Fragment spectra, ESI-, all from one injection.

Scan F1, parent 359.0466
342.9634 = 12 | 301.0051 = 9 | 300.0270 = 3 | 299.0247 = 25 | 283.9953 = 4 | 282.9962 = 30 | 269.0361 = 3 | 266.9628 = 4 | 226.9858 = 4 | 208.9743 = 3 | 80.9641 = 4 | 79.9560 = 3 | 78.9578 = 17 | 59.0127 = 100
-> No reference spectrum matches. Formula: undetermined. Losses from the precursor: C2H4O2 to 299.0247. Small ions: 59.0127 C2H3O2-.

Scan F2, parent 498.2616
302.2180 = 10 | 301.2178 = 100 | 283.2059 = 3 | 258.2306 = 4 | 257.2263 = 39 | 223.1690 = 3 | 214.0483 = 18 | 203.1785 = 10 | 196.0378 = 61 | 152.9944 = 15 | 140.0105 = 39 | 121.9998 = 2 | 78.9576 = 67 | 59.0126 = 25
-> The ion is C25H41NO7P-. Class: Glycerophospholipids. Confidence 1.00.
Peak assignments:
- m/z 59.0126 C2H3O2-
- m/z 78.9576 O3P-
- m/z 140.0105 C2H7NO4P-
- m/z 152.9944 C3H6O5P-
- m/z 203.1785 C15H23-
- m/z 257.2263 C19H29-

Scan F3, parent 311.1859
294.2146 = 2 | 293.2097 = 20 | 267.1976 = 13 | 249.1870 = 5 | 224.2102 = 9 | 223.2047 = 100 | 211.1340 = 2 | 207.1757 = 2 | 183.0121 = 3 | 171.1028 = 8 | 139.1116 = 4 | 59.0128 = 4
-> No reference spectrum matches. Candidate ion formulas, none certain: C17H27O5-, score 0.77.

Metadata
Organism listed for the study: Rattus norvegicus
Acquired on: Thermo Q Exactive HF-X Orbitrap
This injection: method: negative ion mode, reversed phase HSS T3; material: Rat H9C2 cell line; chromatography: Reversed phase; ACQUITY UPLC HSS T3 (100 x 2.1mm,1.8um)
Dataset: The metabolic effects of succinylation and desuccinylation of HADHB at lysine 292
